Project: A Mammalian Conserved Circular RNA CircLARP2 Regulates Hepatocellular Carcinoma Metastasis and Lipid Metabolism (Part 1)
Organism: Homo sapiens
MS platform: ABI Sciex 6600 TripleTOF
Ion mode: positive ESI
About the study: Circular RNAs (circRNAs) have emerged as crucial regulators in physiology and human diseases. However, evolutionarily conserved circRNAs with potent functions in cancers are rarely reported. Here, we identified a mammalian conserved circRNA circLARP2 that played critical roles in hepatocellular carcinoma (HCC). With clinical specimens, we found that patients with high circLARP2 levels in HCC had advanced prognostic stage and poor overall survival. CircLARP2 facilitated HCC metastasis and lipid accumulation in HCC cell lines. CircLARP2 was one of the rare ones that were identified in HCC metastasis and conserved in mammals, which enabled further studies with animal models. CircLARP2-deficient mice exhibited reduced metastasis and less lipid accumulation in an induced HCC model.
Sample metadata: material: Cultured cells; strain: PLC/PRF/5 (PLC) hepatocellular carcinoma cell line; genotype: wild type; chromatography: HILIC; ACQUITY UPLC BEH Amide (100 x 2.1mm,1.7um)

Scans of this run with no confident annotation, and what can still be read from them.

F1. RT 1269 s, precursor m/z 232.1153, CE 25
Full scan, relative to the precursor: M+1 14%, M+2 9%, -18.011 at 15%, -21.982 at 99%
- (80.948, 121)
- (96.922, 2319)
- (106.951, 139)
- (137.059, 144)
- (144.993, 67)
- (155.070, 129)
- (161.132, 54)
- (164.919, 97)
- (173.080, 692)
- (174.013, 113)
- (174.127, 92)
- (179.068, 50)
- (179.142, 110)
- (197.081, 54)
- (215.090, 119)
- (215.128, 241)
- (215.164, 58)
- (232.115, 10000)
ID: Ion formula C8H19NNaO5+; adduct and structure open. Another ion of the same compound would help confirm this.

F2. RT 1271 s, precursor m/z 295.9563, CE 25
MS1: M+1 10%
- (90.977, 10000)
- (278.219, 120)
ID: Likely inorganic or metal-containing ion.

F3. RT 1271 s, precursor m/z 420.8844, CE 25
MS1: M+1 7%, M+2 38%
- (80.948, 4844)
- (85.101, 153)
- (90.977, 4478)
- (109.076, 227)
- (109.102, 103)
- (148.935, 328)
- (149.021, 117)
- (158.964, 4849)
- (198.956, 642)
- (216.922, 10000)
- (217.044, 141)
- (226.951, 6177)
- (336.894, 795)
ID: Likely inorganic or metal-containing ion.

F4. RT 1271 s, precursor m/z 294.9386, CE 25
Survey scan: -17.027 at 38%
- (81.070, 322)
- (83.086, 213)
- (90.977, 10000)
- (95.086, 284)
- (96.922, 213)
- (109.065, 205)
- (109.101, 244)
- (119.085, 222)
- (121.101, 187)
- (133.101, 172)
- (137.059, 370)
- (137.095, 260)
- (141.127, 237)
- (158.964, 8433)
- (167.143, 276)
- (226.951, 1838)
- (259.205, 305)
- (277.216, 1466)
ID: Probably not a sample metabolite as such: salt cluster ion, C4O4F6Na3+.

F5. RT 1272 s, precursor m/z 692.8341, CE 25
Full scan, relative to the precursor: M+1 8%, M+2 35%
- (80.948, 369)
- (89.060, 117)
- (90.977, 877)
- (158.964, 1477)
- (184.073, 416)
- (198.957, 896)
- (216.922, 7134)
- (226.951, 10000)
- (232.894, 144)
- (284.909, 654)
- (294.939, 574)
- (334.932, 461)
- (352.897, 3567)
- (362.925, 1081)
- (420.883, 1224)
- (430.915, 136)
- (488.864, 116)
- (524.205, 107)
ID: Likely inorganic or metal-containing ion.

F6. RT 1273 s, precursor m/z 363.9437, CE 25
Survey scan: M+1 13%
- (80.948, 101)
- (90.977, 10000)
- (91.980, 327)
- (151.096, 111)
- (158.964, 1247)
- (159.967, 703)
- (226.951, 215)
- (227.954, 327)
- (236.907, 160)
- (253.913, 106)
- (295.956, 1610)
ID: Likely inorganic or metal-containing ion.

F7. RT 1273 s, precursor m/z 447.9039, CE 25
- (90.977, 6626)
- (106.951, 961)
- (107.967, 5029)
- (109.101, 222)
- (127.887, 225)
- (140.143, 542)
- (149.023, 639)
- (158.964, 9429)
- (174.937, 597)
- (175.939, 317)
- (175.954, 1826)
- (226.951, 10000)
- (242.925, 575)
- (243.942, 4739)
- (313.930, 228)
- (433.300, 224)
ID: Likely inorganic or metal-containing ion.

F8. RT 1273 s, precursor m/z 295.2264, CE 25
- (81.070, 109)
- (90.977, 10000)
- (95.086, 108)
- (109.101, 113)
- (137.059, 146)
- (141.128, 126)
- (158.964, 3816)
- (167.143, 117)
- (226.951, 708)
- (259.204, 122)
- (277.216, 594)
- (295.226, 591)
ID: Ion formula C18H31O3+; adduct and structure open. This scan alone may not settle the call. Some main peaks are unassigned, so the spectrum may be mixed. The spectrum may be mixed.
